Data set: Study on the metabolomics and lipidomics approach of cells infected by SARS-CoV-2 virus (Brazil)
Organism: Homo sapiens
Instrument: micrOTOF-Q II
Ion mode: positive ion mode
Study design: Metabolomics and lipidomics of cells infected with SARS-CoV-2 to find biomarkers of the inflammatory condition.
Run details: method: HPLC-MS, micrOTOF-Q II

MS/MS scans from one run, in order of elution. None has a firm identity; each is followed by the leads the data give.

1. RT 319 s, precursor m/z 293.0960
[88.035: 3.6, 97.066: 2.7, 101.047: 9.1, 102.048: 10.7, 103.053: 8.8 <C8H7+>, 114.054: 34.0 <C5H8NO2+>, 115.055: 7.1, 120.074: 5.7, 121.037: 2.8, 132.064: 100.0 <C5H10NO3+>, 133.062: 7.2, 146.064: 3.1, 160.059: 36.2 <C6H10NO4+>, 161.054: 10.2 <C5H9N2O4+>, 263.330: 2.8, 282.043: 2.6, 293.097: 27.1 <C10H17N2O8+ precursor>]
Annotation: Likely EDTA, O=C(O)CN(CCN(CC(=O)O)CC(=O)O)CC(=O)O or a close isomer (C10H16N2O8, [M+H]+).
Ranked candidates for C10H16N2O8 [M+H]+: EDTA, O=C(O)CN(CCN(CC(=O)O)CC(=O)O)CC(=O)O, p=39%; CC(=O)ON(CCN(CC(=O)O)CC(=O)O)CC(=O)O, p=5%; O=CC(O)N(CCN(CC(=O)O)CC(=O)O)CC(=O)O, p=5%; not listed, p=51%

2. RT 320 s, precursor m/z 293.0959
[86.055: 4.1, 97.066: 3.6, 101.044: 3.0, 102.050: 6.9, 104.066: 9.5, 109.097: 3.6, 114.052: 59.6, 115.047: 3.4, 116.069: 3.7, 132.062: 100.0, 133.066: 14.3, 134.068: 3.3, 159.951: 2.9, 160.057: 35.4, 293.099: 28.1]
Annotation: Composition C10H17N2O8+; not identified further. A better scan would help confirm this.

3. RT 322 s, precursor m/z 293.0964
[100.034: 4.2, 101.042: 10.0, 102.053: 13.6 <C4H8NO2+>, 103.053: 4.6 <C8H7+>, 114.052: 32.2, 115.050: 7.4 <C4H7N2O2+>, 116.066: 4.1, 120.105: 4.0, 121.031: 2.7, 131.986: 2.1, 132.064: 100.0 <C5H10NO3+>, 133.060: 2.1, 160.058: 52.5, 275.876: 3.9, 291.126: 2.9]
Annotation: Likely EDTA, O=C(O)CN(CCN(CC(=O)O)CC(=O)O)CC(=O)O (C10H16N2O8, [M+H]+). A better scan would help confirm this.
Ranked candidates for C10H16N2O8 [M+H]+: EDTA, O=C(O)CN(CCN(CC(=O)O)CC(=O)O)CC(=O)O, p=70%; O=COCN(CCN(CC(=O)O)CC(=O)O)CC(=O)O, p=4%; O=CC(O)N(CCN(CC(=O)O)CC(=O)O)CC(=O)O, p=4%; not listed, p=22%

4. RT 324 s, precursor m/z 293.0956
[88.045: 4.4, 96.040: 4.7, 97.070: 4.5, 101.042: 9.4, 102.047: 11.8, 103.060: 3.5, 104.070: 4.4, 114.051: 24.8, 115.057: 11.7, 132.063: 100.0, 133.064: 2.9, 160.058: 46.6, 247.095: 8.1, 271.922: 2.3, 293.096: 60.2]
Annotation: Composition C10H17N2O8+; not identified further. A better scan would help confirm this.

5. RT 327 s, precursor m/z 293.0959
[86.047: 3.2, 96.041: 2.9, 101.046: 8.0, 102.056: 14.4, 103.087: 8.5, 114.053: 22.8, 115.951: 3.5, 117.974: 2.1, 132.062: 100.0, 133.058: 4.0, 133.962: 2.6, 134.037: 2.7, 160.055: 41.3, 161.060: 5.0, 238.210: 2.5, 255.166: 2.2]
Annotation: Composition C10H17N2O8+; not identified further. A better scan would help confirm this.

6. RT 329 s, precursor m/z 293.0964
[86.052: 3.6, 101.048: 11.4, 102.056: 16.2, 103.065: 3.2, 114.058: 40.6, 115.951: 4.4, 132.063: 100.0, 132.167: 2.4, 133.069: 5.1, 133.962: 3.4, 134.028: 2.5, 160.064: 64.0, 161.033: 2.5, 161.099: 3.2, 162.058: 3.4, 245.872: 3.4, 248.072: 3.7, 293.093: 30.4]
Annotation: Composition C10H17N2O8+; not identified further. A better scan would help confirm this.

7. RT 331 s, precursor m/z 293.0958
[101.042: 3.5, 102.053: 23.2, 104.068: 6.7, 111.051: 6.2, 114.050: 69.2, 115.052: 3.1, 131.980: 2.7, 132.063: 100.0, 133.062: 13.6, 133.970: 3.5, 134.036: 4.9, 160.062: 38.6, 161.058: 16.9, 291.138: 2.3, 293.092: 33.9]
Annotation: Composition C10H17N2O8+; not identified further. A better scan would help confirm this.

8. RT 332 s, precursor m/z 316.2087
[101.986: 2.3, 102.090: 77.2 <C5H12NO+>, 103.087: 9.5, 110.061: 2.4, 115.048: 2.4, 117.040: 2.6, 120.072: 3.2, 123.115: 7.2 <C9H15+>, 127.151: 2.5, 152.970: 1.6, 257.074: 1.7, 289.077: 2.4, 316.213: 100.0 <C16H30NO5+ precursor>]
Annotation: Likely formula C16H29NO5 ([M+H]+, ion C16H30NO5+). A better scan would help confirm this.
Ranked candidates for C16H29NO5 [M+H]+: COC(=O)CCC(=O)OCCN1C(C)(C)CC(O)CC1(C)C, p=9%; CC1(C)CC(OC(=O)CCCC(=O)O)CC(C)(C)N1CCO (in silico), p=3%; not listed, p=88%

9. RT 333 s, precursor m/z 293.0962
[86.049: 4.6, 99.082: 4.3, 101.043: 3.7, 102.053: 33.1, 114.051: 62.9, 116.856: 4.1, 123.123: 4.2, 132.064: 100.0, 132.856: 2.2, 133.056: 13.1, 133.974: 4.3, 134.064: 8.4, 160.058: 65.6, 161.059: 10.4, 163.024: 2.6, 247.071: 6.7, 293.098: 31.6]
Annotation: Composition C10H17N2O8+; not identified further. A better scan would help confirm this.

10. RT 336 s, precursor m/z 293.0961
[87.054: 3.4, 96.042: 4.7, 100.046: 5.7, 101.042: 5.8, 102.054: 40.0 <C4H8NO2+>, 103.051: 16.7, 105.104: 5.1, 114.049: 65.1, 115.051: 3.9, 117.957: 6.5, 132.067: 100.0 <C8H8N2+•>, 133.063: 5.6 <C9H9O+>, 133.963: 4.2, 160.058: 33.9, 169.082: 2.1, 249.093: 4.5, 255.301: 5.3, 278.107: 4.4, 293.093: 31.2 <C10H17N2O8+ precursor>]
Annotation: Likely EDTA, O=C(O)CN(CCN(CC(=O)O)CC(=O)O)CC(=O)O (C10H16N2O8, [M+H]+). A better scan would help confirm this.
Ranked candidates for C10H16N2O8 [M+H]+: EDTA, O=C(O)CN(CCN(CC(=O)O)CC(=O)O)CC(=O)O, p=80%; not listed, p=20%

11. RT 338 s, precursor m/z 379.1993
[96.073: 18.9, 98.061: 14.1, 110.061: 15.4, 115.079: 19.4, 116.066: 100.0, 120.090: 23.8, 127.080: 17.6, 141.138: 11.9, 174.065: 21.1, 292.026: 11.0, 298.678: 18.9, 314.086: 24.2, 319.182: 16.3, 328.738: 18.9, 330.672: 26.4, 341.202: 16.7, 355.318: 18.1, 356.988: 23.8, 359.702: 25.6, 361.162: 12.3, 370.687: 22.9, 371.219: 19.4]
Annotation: Best ion formula, uncertain: C23H27N2O3+. Much of the strong signal is not assigned to this ion.

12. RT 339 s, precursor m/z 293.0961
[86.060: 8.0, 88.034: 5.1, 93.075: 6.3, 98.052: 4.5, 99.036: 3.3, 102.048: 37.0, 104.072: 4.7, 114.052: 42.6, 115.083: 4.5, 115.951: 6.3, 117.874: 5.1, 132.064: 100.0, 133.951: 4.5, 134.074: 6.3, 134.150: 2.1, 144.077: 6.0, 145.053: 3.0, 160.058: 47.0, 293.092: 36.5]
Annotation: Composition C10H17N2O8+; not identified further. A better scan would help confirm this.

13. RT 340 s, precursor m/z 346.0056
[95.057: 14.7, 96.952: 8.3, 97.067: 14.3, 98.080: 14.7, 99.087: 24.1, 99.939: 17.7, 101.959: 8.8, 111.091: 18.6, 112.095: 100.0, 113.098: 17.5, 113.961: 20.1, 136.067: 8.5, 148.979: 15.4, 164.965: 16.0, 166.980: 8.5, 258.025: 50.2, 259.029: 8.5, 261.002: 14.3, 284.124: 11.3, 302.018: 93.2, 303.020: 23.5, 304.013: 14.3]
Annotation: Losses from the precursor: CO2 to 302.018. By mass alone: 111.091 C6H11N2+.

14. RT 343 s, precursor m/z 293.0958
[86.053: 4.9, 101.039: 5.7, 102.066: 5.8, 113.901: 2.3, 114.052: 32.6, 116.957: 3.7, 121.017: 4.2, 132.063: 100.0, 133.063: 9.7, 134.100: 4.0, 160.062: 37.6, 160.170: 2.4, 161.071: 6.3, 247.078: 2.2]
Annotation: Composition C10H17N2O8+; not identified further. A better scan would help confirm this.

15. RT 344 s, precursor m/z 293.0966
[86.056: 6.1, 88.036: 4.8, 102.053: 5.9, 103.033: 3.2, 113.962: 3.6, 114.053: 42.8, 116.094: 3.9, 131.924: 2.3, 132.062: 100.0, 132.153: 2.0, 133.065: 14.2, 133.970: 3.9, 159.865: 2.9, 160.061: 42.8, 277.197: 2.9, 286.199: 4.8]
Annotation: Best ion formula, uncertain: C10H17N2O8+. A better scan would help confirm this.

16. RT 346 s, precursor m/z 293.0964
[91.050: 5.2 <C2H7N2O2+>, 97.074: 4.2, 101.065: 5.2, 101.956: 2.5, 102.050: 9.1, 114.055: 29.3 <C5H8NO2+>, 115.051: 4.7, 115.945: 2.6, 116.084: 4.6, 122.012: 4.4, 132.064: 100.0 <C5H10NO3+>, 133.090: 4.5, 133.968: 2.7, 160.057: 33.4, 161.061: 6.4, 161.128: 6.0 <C7H17N2O2+>, 176.992: 4.0, 247.089: 6.7 <C9H15N2O6+>, 277.051: 4.4]
Annotation: Likely EDTA, O=C(O)CN(CCN(CC(=O)O)CC(=O)O)CC(=O)O (C10H16N2O8, [M+H]+). Likely class: Carboxylic acids and derivatives. A better scan would help confirm this.
Ranked candidates for C10H16N2O8 [M+H]+: EDTA, O=C(O)CN(CCN(CC(=O)O)CC(=O)O)CC(=O)O, p=84%; not listed, p=16%

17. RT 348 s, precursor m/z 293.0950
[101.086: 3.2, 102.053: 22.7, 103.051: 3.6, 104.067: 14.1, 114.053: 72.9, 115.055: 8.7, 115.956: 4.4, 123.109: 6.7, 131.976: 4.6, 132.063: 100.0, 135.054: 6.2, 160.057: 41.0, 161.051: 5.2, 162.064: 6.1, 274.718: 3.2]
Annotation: Best ion formula, uncertain: C10H17N2O8+. A better scan would help confirm this.

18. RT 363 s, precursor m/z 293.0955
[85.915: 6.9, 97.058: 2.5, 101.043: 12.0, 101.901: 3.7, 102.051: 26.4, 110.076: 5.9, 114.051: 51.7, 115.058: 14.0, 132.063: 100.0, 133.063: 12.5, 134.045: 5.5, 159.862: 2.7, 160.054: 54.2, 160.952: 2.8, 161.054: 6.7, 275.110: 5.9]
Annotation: Composition C10H17N2O8+; not identified further. A better scan would help confirm this.

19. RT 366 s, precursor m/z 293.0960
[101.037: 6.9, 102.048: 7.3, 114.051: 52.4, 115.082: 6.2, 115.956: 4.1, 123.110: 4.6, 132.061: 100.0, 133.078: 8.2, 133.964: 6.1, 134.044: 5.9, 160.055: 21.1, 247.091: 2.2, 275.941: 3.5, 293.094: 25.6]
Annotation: Composition C10H17N2O8+; not identified further. A better scan would help confirm this. Much of the strong signal is not assigned to this ion.

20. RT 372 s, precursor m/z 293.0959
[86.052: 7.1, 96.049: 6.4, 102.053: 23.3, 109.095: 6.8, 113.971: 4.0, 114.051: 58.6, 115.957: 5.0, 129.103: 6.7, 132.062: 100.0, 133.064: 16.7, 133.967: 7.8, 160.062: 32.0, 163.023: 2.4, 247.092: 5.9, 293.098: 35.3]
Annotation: Best ion formula, uncertain: C10H17N2O8+. A better scan would help confirm this.

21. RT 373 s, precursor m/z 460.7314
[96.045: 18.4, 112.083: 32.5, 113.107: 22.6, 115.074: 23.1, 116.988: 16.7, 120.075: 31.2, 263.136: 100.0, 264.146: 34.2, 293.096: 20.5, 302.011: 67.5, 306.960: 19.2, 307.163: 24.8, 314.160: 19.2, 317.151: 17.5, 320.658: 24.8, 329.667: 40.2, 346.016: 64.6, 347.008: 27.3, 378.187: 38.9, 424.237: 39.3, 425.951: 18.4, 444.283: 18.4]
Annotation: By mass alone: 113.107 C6H13N2+, 96.045 C5H6NO+.

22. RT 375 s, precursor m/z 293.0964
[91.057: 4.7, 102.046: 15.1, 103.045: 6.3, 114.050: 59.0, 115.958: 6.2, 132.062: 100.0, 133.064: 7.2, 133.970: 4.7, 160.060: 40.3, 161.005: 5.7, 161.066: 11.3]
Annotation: Composition C10H17N2O8+; not identified further. A better scan would help confirm this.
